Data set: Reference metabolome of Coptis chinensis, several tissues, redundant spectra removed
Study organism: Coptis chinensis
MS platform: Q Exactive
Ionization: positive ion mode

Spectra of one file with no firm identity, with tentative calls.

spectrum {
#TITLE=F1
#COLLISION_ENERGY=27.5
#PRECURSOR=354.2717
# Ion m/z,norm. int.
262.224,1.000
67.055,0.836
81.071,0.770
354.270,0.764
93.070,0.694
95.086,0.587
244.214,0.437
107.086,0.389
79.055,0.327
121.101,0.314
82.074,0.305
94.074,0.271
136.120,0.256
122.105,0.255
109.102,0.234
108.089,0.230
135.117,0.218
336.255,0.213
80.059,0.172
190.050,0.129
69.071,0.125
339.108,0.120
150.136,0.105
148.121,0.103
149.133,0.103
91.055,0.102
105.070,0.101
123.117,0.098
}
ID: Small ions: 149.133 C11H17+, 135.117 C10H15+, 123.117 C9H15+, 121.101 C9H13+, 109.102 C8H13+, 107.086 C8H11+, 105.070 C8H9+, 95.086 C7H11+, 93.070 C7H9+, 91.055 C7H7+, 79.055 C6H7+.

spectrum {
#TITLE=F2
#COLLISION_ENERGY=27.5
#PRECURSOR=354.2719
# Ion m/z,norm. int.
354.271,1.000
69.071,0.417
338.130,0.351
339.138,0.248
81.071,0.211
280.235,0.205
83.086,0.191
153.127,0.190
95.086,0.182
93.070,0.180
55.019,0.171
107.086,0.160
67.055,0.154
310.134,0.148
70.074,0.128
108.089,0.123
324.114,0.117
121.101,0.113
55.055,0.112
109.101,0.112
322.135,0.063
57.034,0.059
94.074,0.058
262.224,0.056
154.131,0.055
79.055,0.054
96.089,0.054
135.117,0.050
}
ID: Small ions: 153.127 C10H17O+, 135.117 C10H15+, 121.101 C9H13+, 109.101 C8H13+, 107.086 C8H11+, 95.086 C7H11+, 93.070 C7H9+, 79.055 C6H7+.

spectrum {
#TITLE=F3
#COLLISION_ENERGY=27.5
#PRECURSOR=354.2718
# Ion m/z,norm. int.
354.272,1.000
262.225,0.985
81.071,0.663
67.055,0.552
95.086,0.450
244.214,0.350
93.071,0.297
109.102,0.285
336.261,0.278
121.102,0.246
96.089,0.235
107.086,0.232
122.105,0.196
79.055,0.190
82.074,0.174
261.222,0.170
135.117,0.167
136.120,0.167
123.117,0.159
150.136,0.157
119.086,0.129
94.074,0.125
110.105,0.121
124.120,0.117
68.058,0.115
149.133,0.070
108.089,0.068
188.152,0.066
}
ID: Losses from the precursor: H2O to 336.261. Small ions: 149.133 C11H17+, 135.117 C10H15+, 123.117 C9H15+, 121.102 C9H13+, 119.086 C9H11+, 109.102 C8H13+, 107.086 C8H11+, 95.086 C7H11+, 93.071 C7H9+, 79.055 C6H7+.

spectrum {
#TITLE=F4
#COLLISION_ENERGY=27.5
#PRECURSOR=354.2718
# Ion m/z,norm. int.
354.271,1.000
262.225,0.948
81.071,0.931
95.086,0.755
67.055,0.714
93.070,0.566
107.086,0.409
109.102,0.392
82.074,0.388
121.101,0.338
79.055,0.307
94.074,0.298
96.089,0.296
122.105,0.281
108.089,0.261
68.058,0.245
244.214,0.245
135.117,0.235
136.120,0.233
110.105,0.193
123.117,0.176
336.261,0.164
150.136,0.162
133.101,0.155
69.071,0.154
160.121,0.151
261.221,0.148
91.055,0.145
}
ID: Losses from the precursor: H2O to 336.261. Small ions: 135.117 C10H15+, 133.101 C10H13+, 123.117 C9H15+, 121.101 C9H13+, 109.102 C8H13+, 107.086 C8H11+, 95.086 C7H11+, 93.070 C7H9+, 91.055 C7H7+, 79.055 C6H7+. Often a marker: 91.055 (benzyl or tropylium); isomers are possible.

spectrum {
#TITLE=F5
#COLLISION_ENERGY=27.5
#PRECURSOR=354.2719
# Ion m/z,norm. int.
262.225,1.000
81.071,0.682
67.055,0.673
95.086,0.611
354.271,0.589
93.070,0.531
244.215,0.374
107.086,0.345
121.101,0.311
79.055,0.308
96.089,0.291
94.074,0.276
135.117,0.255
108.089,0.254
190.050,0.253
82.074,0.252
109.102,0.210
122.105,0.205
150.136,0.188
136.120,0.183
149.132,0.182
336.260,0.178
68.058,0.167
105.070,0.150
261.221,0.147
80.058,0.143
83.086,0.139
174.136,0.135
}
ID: Small ions: 149.132 C11H17+, 135.117 C10H15+, 121.101 C9H13+, 109.102 C8H13+, 107.086 C8H11+, 105.070 C8H9+, 95.086 C7H11+, 93.070 C7H9+, 83.086 C6H11+, 79.055 C6H7+.

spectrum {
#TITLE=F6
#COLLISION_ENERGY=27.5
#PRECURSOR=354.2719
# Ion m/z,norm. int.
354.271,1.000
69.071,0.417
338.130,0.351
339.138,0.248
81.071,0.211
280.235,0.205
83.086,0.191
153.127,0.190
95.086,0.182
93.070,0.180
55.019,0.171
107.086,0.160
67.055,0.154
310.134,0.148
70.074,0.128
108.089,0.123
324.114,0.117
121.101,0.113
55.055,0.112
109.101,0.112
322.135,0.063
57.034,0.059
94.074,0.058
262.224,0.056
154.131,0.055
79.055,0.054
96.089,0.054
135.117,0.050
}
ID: Small ions: 153.127 C10H17O+, 135.117 C10H15+, 121.101 C9H13+, 109.101 C8H13+, 107.086 C8H11+, 95.086 C7H11+, 93.070 C7H9+, 79.055 C6H7+.

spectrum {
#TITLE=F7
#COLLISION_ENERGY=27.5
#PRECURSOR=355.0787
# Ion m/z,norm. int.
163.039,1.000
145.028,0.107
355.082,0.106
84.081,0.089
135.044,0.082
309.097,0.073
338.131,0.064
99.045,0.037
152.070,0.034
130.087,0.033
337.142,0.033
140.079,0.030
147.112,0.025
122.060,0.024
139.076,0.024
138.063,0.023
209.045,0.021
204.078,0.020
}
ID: Tentative composition C17H16NaO7+.
Peaks:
  355.082 C17H16NaO7+ (precursor)
  163.039 C9H7O3+
  145.028 C9H5O2+
  135.044 C8H7O2+
Chance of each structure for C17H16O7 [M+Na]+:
  O=C(C=Cc1ccc(O)c(O)c1)OCC(O)c1ccc(O)c(O)c1 (in silico): 14%
  other: 86%

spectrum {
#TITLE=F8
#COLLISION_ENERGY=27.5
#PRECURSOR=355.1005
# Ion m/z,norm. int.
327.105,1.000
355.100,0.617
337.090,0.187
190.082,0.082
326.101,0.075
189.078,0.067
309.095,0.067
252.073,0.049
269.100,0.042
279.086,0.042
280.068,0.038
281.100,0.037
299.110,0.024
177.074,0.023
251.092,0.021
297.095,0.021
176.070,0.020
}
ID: Losses from the precursor: H2O to 337.090, CO to 327.105.

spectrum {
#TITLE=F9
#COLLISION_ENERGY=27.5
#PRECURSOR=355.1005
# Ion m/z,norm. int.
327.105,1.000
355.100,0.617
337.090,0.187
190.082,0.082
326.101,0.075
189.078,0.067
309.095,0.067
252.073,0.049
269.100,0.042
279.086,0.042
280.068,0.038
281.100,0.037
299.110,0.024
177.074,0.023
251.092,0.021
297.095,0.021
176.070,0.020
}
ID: Losses from the precursor: H2O to 337.090, CO to 327.105.

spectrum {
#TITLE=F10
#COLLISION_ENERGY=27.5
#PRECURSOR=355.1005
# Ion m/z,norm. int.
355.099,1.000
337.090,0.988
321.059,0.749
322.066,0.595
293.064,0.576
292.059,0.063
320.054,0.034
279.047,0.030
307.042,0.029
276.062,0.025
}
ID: Losses from the precursor: H2O to 337.090. Formula candidates: C14H20NaO9+ 0.52; C20H19O4S+ 0.21. Top candidate: [M+Na]+ of C14H20O9. Assuming C14H20NaO9+: assigned ions: 337.090 C14H18NaO8+, 293.064 C12H14NaO7+.

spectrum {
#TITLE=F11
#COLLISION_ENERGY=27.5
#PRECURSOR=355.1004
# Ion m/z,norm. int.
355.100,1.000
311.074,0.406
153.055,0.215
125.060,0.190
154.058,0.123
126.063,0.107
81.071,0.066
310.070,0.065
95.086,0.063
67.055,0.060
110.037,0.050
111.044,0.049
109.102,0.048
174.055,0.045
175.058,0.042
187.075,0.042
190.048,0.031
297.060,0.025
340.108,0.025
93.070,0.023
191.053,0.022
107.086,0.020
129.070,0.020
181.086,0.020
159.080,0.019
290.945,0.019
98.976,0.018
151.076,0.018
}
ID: Small ions: 153.055 C8H9O3+, 125.060 C7H9O2+, 111.044 C6H7O2+, 109.102 C8H13+, 95.086 C7H11+, 93.070 C7H9+, 81.071 C6H9+, 67.055 C5H7+.

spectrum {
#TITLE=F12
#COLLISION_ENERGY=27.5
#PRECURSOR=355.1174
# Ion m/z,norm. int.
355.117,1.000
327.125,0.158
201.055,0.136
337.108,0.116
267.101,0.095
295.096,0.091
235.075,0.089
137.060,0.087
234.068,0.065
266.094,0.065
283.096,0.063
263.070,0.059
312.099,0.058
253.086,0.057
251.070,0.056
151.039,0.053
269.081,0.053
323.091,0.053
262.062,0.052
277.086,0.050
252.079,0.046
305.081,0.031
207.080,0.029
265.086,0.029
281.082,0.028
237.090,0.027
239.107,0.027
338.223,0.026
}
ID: Ion C20H19O6+, likely [M+H]+ of C20H18O6; structure open.
Peaks:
  355.117 C20H19O6+ (precursor)
  337.108 C20H17O5+ loss of H2O
  323.091 C19H15O5+ loss of CH4O
  312.099 C18H16O5+•
  305.081 C19H13O4+ loss of CH6O2
  295.096 C18H15O4+ loss of C2H4O2
  283.096 C17H15O4+ loss of C3H4O2
  277.086 C18H13O3+ loss of C2H6O3
  269.081 C16H13O4+ loss of C4H6O2
  267.101 C17H15O3+ loss of C3H4O3
  266.094 C17H14O3+•
  265.086 C17H13O3+ loss of C3H6O3
  263.070 C17H11O3+ loss of C3H8O3
  262.062 C17H10O3+•
  253.086 C16H13O3+
  252.079 C16H12O3+•
  251.070 C16H11O3+
  239.107 C16H15O2+
  237.090 C16H13O2+
  235.075 C16H11O2+
  234.068 C16H10O2+•
  207.080 C15H11O+
  201.055 C12H9O3+
  151.039 C8H7O3+
  137.060 C8H9O2+
Chance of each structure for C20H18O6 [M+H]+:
  Preussidone, COc1cc(C2=CC(=O)C(C)(c3ccc(O)c(OC)c3)C2=O)ccc1O: 20%
  COc1cc(C2Oc3c(OC)cc(C=CC=O)cc3C2C=O)ccc1O: 12%
  COc1cc(C=C(C=O)C(C=O)=Cc2ccc(O)c(OC)c2)ccc1O: 7%
  COc1cc(C=C(C=O)c2c(C=CC=O)ccc(OC)c2O)ccc1O: 6%
  COc1cc(C=CC=O)cc(-c2cc(C=CC=O)cc(OC)c2O)c1O: 4%
  other: 51%

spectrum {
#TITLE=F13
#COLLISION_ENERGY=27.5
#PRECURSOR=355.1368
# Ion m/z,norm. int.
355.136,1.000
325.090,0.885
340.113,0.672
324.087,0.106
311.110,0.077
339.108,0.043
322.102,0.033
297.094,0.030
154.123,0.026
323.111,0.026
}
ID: Formula candidates: C21H23O3S+ 0.24; C15H24NaO8+ 0.08.

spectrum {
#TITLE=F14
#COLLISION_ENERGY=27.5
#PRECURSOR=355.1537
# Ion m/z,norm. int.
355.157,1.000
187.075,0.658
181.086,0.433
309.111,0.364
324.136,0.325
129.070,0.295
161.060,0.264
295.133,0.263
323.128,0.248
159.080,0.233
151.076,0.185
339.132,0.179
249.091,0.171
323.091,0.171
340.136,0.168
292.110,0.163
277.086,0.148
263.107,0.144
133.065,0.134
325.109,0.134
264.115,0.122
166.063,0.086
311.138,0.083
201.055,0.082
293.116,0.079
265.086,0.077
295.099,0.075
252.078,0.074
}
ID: Losses from the precursor: CH4O to 323.128, C2H4O2 to 295.133. Small ions: 129.070 C10H9+.

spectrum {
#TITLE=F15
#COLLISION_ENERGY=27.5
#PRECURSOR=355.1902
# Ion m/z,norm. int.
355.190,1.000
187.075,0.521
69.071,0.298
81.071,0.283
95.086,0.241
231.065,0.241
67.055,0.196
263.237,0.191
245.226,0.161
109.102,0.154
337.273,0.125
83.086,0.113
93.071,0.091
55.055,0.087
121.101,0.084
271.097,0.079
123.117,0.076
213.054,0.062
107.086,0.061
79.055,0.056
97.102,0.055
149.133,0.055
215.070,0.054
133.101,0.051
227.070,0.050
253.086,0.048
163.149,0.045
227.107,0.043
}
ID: Ion C22H27O4+, likely [M+H]+ of C22H26O4; structure open.
Peaks:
  355.190 C22H27O4+ (precursor)
  271.097 C16H15O4+ loss of C6H12
  253.086 C16H13O3+
  231.065 C13H11O4+
  227.107 C15H15O2+
  227.070 C14H11O3+
  215.070 C13H11O3+
  213.054 C13H9O3+
  187.075 C12H11O2+
  163.149 C12H19+
  149.133 C11H17+
  133.101 C10H13+
  123.117 C9H15+
  121.101 C9H13+
  109.102 C8H13+
  107.086 C8H11+
  97.102 C7H13+
  95.086 C7H11+
  93.071 C7H9+
  83.086 C6H11+
  81.071 C6H9+
  79.055 C6H7+
  69.071 C5H9+
  67.055 C5H7+
  55.055 C4H7+

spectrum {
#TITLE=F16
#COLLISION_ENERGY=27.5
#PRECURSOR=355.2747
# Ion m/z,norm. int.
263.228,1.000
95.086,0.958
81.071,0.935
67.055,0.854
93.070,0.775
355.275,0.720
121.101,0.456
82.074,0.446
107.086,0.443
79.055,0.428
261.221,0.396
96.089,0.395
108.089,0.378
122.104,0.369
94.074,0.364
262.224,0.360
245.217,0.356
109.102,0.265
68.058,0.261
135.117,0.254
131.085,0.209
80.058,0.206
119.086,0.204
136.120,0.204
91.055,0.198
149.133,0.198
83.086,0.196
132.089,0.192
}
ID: Small ions: 149.133 C11H17+, 135.117 C10H15+, 131.085 C10H11+, 121.101 C9H13+, 119.086 C9H11+, 109.102 C8H13+, 107.086 C8H11+, 95.086 C7H11+, 93.070 C7H9+, 91.055 C7H7+, 83.086 C6H11+, 79.055 C6H7+. Often a marker: 91.055 (benzyl or tropylium); isomers are possible.

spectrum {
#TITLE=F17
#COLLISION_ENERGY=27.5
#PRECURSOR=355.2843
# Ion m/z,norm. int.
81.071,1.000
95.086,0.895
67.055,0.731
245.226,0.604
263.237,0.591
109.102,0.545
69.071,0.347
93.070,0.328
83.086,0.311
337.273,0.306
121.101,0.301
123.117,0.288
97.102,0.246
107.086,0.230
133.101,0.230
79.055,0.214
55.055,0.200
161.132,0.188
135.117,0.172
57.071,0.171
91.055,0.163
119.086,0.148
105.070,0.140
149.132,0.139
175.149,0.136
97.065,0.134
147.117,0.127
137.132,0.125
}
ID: Ion C21H39O4+, likely [M+H]+ of C21H38O4; structure open.
Peaks:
  337.273 C21H37O3+ loss of H2O
  263.237 C18H31O+ loss of C3H8O3
  245.226 C18H29+
  175.149 C13H19+
  161.132 C12H17+
  149.132 C11H17+
  147.117 C11H15+
  137.132 C10H17+
  135.117 C10H15+
  133.101 C10H13+
  123.117 C9H15+
  121.101 C9H13+
  119.086 C9H11+
  109.102 C8H13+
  107.086 C8H11+
  105.070 C8H9+
  97.102 C7H13+
  97.065 C6H9O+
  95.086 C7H11+
  93.070 C7H9+
  91.055 C7H7+
  83.086 C6H11+
  81.071 C6H9+
  79.055 C6H7+
  69.071 C5H9+
  67.055 C5H7+
  57.071 C4H9+
  55.055 C4H7+

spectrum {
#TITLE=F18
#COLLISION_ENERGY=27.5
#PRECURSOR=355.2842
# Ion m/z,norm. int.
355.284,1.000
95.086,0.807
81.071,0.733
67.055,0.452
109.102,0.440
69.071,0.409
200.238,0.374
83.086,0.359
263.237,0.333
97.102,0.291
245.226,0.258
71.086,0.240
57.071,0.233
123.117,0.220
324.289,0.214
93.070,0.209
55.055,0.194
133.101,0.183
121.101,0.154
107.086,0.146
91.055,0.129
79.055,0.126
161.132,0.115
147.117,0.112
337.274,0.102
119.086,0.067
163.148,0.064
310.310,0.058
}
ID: Ion C21H39O4+, likely [M+H]+ of C21H38O4; structure open.
Peaks:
  355.284 C21H39O4+ (precursor)
  337.274 C21H37O3+ loss of H2O
  263.237 C18H31O+ loss of C3H8O3
  245.226 C18H29+
  163.148 C12H19+
  161.132 C12H17+
  147.117 C11H15+
  133.101 C10H13+
  123.117 C9H15+
  121.101 C9H13+
  119.086 C9H11+
  109.102 C8H13+
  107.086 C8H11+
  97.102 C7H13+
  95.086 C7H11+
  93.070 C7H9+
  91.055 C7H7+
  83.086 C6H11+
  81.071 C6H9+
  79.055 C6H7+
  71.086 C5H11+
  69.071 C5H9+
  67.055 C5H7+
  57.071 C4H9+
  55.055 C4H7+

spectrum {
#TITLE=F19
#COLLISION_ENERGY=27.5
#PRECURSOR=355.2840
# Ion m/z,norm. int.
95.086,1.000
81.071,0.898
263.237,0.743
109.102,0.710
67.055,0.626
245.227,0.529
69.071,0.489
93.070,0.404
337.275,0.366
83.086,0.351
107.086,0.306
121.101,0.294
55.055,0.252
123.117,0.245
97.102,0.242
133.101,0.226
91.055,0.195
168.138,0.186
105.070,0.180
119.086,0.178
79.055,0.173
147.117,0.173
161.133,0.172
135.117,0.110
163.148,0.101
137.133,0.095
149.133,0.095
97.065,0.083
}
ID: Ion C21H39O4+, likely [M+H]+ of C21H38O4; structure open.
Peaks:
  337.275 C21H37O3+ loss of H2O
  263.237 C18H31O+ loss of C3H8O3
  245.227 C18H29+
  163.148 C12H19+
  161.133 C12H17+
  149.133 C11H17+
  147.117 C11H15+
  137.133 C10H17+
  135.117 C10H15+
  133.101 C10H13+
  123.117 C9H15+
  121.101 C9H13+
  119.086 C9H11+
  109.102 C8H13+
  107.086 C8H11+
  105.070 C8H9+
  97.102 C7H13+
  97.065 C6H9O+
  95.086 C7H11+
  93.070 C7H9+
  91.055 C7H7+
  83.086 C6H11+
  81.071 C6H9+
  79.055 C6H7+
  69.071 C5H9+
  67.055 C5H7+
  55.055 C4H7+
